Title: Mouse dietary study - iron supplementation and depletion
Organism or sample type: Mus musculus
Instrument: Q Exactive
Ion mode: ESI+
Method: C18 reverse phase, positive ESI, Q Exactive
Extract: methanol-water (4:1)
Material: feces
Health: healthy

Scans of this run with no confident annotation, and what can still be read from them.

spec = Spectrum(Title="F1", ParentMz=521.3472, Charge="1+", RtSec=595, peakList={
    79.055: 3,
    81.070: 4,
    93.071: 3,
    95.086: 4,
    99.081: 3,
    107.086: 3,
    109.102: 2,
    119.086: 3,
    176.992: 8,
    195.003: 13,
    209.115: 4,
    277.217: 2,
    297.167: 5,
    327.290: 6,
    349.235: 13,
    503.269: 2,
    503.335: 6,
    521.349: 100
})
Fragments with one fitting formula: 119.086 C9H11+, 109.102 C8H13+, 107.086 C8H11+, 99.081 C6H11O+, 95.086 C7H11+, 93.071 C7H9+, 81.070 C6H9+, 79.055 C6H7+.

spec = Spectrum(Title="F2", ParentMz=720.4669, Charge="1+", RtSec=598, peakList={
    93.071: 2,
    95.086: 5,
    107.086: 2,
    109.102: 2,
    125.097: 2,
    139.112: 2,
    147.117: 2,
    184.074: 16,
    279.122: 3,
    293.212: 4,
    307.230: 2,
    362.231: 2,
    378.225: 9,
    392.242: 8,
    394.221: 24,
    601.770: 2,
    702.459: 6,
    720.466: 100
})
Candidate ion formulas, none certain: C33H71NO13P+ (score 0.64, explains 96%); C40H66NO10+ (score 0.27, explains 96%); C38H67NNaO10+ (score 0.09, explains 96%). If right, neutral C33H70NO13P, [M+H]+. If C33H71NO13P+: main product ions: 702.459 C33H69NO12P+, 293.212 C18H29O3+, 279.122 C15H19O5+, 184.074 C5H15NO4P+, 147.117 C11H15+, 139.112 C9H15O+, 125.097 C8H13O+, 109.102 C8H13+, 107.086 C8H11+, 95.086 C7H11+, 93.071 C7H9+. Losses from the precursor: H2O to 702.459.

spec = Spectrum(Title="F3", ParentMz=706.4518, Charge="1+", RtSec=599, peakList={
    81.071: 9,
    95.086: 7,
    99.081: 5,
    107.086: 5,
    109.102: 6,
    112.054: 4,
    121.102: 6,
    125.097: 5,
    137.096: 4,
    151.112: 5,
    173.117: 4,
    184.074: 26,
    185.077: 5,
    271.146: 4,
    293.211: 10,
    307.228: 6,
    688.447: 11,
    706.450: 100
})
Candidate ion formulas, none certain: C39H64NO10+ (score 0.30, explains 75%). Fragments with one fitting formula: 125.097 C8H13O+, 121.102 C9H13+, 109.102 C8H13+, 107.086 C8H11+, 99.081 C6H11O+, 95.086 C7H11+, 81.071 C6H9+.

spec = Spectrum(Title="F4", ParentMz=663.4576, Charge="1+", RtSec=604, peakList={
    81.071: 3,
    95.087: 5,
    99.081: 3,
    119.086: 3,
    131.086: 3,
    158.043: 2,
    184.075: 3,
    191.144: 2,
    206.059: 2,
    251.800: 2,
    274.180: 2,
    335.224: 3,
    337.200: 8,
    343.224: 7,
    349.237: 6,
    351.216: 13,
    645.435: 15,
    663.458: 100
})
Fragments with one fitting formula: 131.086 C10H11+, 119.086 C9H11+, 99.081 C6H11O+, 95.087 C7H11+, 81.071 C6H9+.

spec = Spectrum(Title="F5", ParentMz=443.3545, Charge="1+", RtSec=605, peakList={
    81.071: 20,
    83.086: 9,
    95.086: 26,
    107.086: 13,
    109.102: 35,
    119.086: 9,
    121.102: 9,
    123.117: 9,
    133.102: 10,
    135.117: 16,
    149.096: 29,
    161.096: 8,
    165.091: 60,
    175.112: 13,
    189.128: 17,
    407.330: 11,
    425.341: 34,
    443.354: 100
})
Composition C29H47O3+; not identified further. Class: Prenol lipids. A better scan would help confirm this. Confidence 0.97.
Peaks:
- m/z 81.071 C6H9+
- m/z 83.086 C6H11+
- m/z 95.086 C7H11+
- m/z 107.086 C8H11+
- m/z 109.102 C8H13+
- m/z 119.086 C9H11+
- m/z 121.102 C9H13+
- m/z 123.117 C9H15+
- m/z 133.102 C10H13+
- m/z 135.117 C10H15+
- m/z 149.096 C10H13O+
- m/z 161.096 C11H13O+
- m/z 165.091 C10H13O2+
- m/z 175.112 C12H15O+
- m/z 189.128 C13H17O+
- m/z 407.330 C29H43O+ loss of 2 H2O
- m/z 425.341 C29H45O2+ loss of H2O
- m/z 443.354 precursor

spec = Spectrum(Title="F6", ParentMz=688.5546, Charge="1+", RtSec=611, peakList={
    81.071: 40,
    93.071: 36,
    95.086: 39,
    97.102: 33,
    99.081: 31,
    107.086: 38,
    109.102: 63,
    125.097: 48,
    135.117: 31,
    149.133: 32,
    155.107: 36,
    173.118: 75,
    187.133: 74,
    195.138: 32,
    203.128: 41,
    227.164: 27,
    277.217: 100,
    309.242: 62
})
Candidate ion formulas, none certain: C42H74NO6+ (score 0.24, explains 100%). Fragments with one fitting formula: 149.133 C11H17+, 135.117 C10H15+, 125.097 C8H13O+, 109.102 C8H13+, 107.086 C8H11+, 99.081 C6H11O+, 97.102 C7H13+, 95.086 C7H11+, 93.071 C7H9+, 81.071 C6H9+.

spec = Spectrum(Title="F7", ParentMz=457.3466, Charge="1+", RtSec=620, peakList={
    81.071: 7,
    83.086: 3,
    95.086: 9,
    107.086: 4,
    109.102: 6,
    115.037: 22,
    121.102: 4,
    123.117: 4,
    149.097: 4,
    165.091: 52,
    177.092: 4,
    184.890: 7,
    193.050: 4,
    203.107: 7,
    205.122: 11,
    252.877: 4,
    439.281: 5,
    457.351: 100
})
Fragments with one fitting formula: 149.097 C10H13O+, 123.117 C9H15+, 121.102 C9H13+, 109.102 C8H13+, 107.086 C8H11+, 95.086 C7H11+, 83.086 C6H11+, 81.071 C6H9+.

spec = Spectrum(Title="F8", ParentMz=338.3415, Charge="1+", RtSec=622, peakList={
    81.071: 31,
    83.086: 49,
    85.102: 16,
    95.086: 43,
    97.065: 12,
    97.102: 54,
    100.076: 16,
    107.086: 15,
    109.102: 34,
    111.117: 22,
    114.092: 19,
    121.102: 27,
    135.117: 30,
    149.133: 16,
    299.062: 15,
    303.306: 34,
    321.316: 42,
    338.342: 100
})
C22H44NO+; most likely C22H43NO as [M+H]+. No structure assigned. Class: Fatty Acyls. Confidence 0.97.
Peaks:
- m/z 81.071 C6H9+
- m/z 83.086 C6H11+
- m/z 85.102 C6H13+
- m/z 95.086 C7H11+
- m/z 97.065 C6H9O+
- m/z 97.102 C7H13+
- m/z 100.076 C5H10NO+
- m/z 107.086 C8H11+
- m/z 109.102 C8H13+
- m/z 111.117 C8H15+
- m/z 114.092 C6H12NO+
- m/z 121.102 C9H13+
- m/z 135.117 C10H15+
- m/z 149.133 C11H17+
- m/z 303.306 C22H39+ loss of H2O + NH3
- m/z 321.316 C22H41O+ loss of NH3
- m/z 338.342 precursor

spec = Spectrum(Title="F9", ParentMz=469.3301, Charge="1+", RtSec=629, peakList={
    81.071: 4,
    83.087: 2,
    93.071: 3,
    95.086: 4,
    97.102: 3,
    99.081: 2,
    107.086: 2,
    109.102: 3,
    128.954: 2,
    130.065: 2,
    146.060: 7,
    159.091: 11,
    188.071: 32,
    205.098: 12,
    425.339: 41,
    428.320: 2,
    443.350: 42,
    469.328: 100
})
Fragments with one fitting formula: 159.091 C10H11N2+, 109.102 C8H13+, 99.081 C6H11O+, 97.102 C7H13+, 95.086 C7H11+, 93.071 C7H9+, 81.071 C6H9+. Commonly read as 159.091 (tryptophan immonium), though other structures fit.

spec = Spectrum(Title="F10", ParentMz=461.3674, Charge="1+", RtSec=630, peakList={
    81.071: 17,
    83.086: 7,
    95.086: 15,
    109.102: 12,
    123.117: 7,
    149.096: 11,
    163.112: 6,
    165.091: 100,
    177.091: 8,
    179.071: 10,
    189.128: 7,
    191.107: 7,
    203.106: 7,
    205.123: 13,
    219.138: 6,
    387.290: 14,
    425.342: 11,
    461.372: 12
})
Candidate ion formulas, none certain: C26H53O4S+ (score 0.09, explains 82%). Fragments with one fitting formula: 123.117 C9H15+, 109.102 C8H13+, 95.086 C7H11+, 83.086 C6H11+, 81.071 C6H9+.

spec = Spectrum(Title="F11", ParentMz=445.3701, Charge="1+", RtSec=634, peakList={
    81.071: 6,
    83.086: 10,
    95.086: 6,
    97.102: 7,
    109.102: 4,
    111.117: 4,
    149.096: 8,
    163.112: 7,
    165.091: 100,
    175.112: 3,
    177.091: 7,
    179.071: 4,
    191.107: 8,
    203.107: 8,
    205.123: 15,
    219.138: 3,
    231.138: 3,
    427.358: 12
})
C29H49O3+; most likely C29H48O3 as [M+H]+. No structure assigned. Class: Prenol lipids. Confidence 0.73.
Chance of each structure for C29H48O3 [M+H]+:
- Cc1c(C)c2c(c(C)c1O)CC(=O)C(C)(CCCC(C)CCCC(C)CCCC(C)C)O2 0.09
- Cc1c(C)c2c(c(C)c1O)CCC(C)(CCCC(C)CCCC(C)CCCC1(C)CO1)O2 (in silico) 0.07
- Cc1c(C)c2c(c(C)c1O)CCC(C)(CCCC(C)CCCC(C)CCC1OC1(C)C)O2 (in silico) 0.03
- something else 0.81
Peaks:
- m/z 81.071 C6H9+
- m/z 83.086 C6H11+
- m/z 95.086 C7H11+
- m/z 97.102 C7H13+
- m/z 109.102 C8H13+
- m/z 111.117 C8H15+
- m/z 149.096 C10H13O+
- m/z 163.112 C11H15O+
- m/z 165.091 C10H13O2+
- m/z 177.091 C11H13O2+
- m/z 179.071 C10H11O3+
- m/z 191.107 C12H15O2+
- m/z 203.107 C13H15O2+
- m/z 205.123 C13H17O2+
- m/z 427.358 C29H47O2+ loss of H2O

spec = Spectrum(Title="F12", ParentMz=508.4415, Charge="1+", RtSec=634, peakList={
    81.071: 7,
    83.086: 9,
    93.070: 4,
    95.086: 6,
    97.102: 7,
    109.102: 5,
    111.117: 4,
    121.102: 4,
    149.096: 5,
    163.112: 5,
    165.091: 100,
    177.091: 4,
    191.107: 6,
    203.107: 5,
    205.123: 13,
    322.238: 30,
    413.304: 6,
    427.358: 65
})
Fragments with one fitting formula: 109.102 C8H13+, 97.102 C7H13+, 95.086 C7H11+, 83.086 C6H11+, 81.071 C6H9+.

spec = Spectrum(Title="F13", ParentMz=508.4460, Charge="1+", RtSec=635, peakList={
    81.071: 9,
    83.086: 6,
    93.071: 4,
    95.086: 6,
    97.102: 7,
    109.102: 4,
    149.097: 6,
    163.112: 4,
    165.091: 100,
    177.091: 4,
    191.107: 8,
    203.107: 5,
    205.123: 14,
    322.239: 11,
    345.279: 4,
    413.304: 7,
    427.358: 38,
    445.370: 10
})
Fragments with one fitting formula: 97.102 C7H13+, 95.086 C7H11+, 83.086 C6H11+, 81.071 C6H9+.

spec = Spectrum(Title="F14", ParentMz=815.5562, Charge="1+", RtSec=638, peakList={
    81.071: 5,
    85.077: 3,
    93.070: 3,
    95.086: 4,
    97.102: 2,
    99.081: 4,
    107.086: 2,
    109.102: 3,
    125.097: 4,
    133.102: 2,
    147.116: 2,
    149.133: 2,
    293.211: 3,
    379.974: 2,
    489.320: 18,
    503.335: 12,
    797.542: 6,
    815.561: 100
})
Fragments with one fitting formula: 149.133 C11H17+, 133.102 C10H13+, 125.097 C8H13O+, 109.102 C8H13+, 107.086 C8H11+, 99.081 C6H11O+, 97.102 C7H13+, 95.086 C7H11+, 93.070 C7H9+, 85.077 C4H9N2+, 81.071 C6H9+.

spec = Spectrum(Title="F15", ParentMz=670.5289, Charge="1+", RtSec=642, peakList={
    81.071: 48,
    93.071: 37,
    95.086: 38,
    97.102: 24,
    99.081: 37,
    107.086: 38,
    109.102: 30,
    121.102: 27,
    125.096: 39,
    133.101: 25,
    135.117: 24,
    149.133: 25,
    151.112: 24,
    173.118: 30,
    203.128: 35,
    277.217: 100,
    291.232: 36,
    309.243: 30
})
Candidate ion formulas, none certain: C38H72NO8+ (score 0.21, explains 100%). Fragments with one fitting formula: 173.118 C9H17O3+, 149.133 C11H17+, 135.117 C10H15+, 133.101 C10H13+, 121.102 C9H13+, 109.102 C8H13+, 107.086 C8H11+, 99.081 C6H11O+, 97.102 C7H13+, 95.086 C7H11+, 93.071 C7H9+, 81.071 C6H9+.

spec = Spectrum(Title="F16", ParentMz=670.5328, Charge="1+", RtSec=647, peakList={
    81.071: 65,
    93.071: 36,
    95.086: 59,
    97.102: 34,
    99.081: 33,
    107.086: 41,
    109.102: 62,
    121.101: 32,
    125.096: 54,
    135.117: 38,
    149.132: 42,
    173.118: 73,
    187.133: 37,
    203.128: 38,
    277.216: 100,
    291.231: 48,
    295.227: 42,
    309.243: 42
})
Fragments with one fitting formula: 149.132 C11H17+, 135.117 C10H15+, 121.101 C9H13+, 109.102 C8H13+, 107.086 C8H11+, 99.081 C6H11O+, 97.102 C7H13+, 95.086 C7H11+, 93.071 C7H9+, 81.071 C6H9+.

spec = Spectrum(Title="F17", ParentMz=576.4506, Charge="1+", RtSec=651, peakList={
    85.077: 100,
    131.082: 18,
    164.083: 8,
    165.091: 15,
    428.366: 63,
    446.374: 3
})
Fragments with one fitting formula: 131.082 C5H11N2O2+, 85.077 C4H9N2+.

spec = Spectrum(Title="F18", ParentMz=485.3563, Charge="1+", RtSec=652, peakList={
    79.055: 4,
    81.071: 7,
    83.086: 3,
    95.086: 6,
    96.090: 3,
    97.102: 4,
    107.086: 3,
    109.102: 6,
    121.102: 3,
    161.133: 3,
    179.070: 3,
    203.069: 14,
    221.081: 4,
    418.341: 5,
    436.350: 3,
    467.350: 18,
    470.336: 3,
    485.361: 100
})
Fragments with one fitting formula: 161.133 C12H17+, 121.102 C9H13+, 109.102 C8H13+, 107.086 C8H11+, 97.102 C7H13+, 95.086 C7H11+, 83.086 C6H11+, 81.071 C6H9+, 79.055 C6H7+.

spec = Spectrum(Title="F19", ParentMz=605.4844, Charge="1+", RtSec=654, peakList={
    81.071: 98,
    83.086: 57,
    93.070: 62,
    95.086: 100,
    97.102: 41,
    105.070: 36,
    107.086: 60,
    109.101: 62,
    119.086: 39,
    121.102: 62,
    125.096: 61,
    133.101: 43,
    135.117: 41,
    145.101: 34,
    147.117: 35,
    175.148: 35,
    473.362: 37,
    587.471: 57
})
Candidate ion formulas, none certain: C31H65N4O7+ (score 0.08, explains 95%). Fragments with one fitting formula: 147.117 C11H15+, 145.101 C11H13+, 135.117 C10H15+, 133.101 C10H13+, 121.102 C9H13+, 119.086 C9H11+, 109.101 C8H13+, 107.086 C8H11+, 105.070 C8H9+, 97.102 C7H13+, 95.086 C7H11+, 93.070 C7H9+, 83.086 C6H11+, 81.071 C6H9+.

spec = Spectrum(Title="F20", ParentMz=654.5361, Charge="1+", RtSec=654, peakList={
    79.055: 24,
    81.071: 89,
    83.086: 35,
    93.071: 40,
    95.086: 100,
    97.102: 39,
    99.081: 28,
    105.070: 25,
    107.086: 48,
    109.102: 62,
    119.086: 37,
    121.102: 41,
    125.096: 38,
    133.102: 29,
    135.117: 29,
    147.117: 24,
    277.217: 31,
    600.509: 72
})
Ion formula probably C39H73O7+. The selected precursor is its M+1 isotope peak. Confidence 0.52.

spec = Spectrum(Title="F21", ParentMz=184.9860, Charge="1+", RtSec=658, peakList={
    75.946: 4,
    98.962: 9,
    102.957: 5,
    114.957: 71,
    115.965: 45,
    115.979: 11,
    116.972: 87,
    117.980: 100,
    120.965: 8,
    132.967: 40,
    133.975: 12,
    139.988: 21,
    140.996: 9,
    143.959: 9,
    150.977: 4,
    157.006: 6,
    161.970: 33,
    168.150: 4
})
Reads as inorganic or metal-containing ion. Confidence 0.80.

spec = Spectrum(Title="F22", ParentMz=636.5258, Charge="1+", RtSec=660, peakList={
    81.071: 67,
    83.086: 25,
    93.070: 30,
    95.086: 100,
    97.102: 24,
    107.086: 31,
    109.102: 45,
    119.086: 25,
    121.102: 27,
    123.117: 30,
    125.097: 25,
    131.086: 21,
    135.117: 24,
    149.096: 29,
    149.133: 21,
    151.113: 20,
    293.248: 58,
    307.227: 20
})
Fragments with one fitting formula: 151.113 C10H15O+, 149.133 C11H17+, 135.117 C10H15+, 131.086 C10H11+, 125.097 C8H13O+, 123.117 C9H15+, 121.102 C9H13+, 119.086 C9H11+, 109.102 C8H13+, 107.086 C8H11+, 97.102 C7H13+, 95.086 C7H11+, 93.070 C7H9+, 83.086 C6H11+, 81.071 C6H9+.

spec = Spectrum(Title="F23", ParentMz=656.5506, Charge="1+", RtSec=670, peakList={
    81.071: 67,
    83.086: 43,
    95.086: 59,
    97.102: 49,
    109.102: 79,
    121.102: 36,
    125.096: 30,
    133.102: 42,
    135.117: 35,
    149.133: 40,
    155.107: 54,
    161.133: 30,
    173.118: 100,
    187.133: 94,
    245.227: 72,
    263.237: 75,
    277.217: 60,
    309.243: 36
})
Ion formula probably C38H74NO7+. Another ion of the same compound would help confirm this. Confidence 0.55.
Peaks:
- m/z 81.071 C6H9+
- m/z 83.086 C6H11+
- m/z 95.086 C7H11+
- m/z 97.102 C7H13+
- m/z 109.102 C8H13+
- m/z 121.102 C9H13+
- m/z 125.096 C8H13O+
- m/z 133.102 C10H13+
- m/z 135.117 C10H15+
- m/z 149.133 C11H17+
- m/z 155.107 C9H15O2+
- m/z 161.133 C12H17+
- m/z 173.118 C9H17O3+
- m/z 187.133 C10H19O3+
- m/z 245.227 C18H29+
- m/z 263.237 C18H31O+
- m/z 277.217 C18H29O2+
- m/z 309.243 C19H33O3+

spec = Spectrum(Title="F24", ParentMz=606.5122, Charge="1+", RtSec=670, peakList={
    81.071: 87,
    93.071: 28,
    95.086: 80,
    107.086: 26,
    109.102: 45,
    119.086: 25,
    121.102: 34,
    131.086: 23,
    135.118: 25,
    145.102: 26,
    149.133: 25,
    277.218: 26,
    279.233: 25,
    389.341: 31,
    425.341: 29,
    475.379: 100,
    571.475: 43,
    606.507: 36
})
Ion formula probably C37H68NO5+. Confidence 0.71.
Peaks:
- m/z 81.071 C6H9+
- m/z 93.071 C7H9+
- m/z 95.086 C7H11+
- m/z 107.086 C8H11+
- m/z 109.102 C8H13+
- m/z 119.086 C9H11+
- m/z 121.102 C9H13+
- m/z 131.086 C10H11+
- m/z 135.118 C10H15+
- m/z 145.102 C11H13+
- m/z 149.133 C11H17+
- m/z 277.218 C18H29O2+
- m/z 279.233 C18H31O2+
- m/z 389.341 C26H45O2+
- m/z 475.379 C30H51O4+
- m/z 571.475 C37H63O4+ loss of H2O + NH3
- m/z 606.507 precursor

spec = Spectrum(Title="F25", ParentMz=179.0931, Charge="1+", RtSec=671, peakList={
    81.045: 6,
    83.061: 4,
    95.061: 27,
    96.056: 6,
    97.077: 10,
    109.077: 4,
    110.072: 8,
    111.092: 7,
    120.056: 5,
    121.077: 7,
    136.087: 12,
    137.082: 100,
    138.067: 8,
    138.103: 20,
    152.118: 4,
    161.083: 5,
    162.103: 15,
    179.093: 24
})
C8H11N4O+; most likely C8H10N4O as [M+H]+. No structure assigned. Confidence 0.81.
Peaks:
- m/z 81.045 C4H5N2+ loss of C4H6N2O
- m/z 83.061 C4H7N2+ loss of C4H4N2O
- m/z 95.061 C5H7N2+ loss of C3H4N2O
- m/z 96.056 C4H6N3+ loss of C4H5NO
- m/z 97.077 C5H9N2+ loss of C3H2N2O
- m/z 109.077 C6H9N2+ loss of C2H2N2O
- m/z 110.072 C5H8N3+ loss of C3H3NO
- m/z 111.092 C6H11N2+ loss of C2N2O
- m/z 120.056 C6H6N3+ loss of C2H5NO
- m/z 121.077 C7H9N2+ loss of CH2N2O
- m/z 136.087 C7H10N3+ loss of HNCO
- m/z 137.082 C6H9N4+ loss of C2H2O
- m/z 138.067 C6H8N3O+ loss of C2H3N
- m/z 161.083 C8H9N4+ loss of H2O
- m/z 179.093 precursor
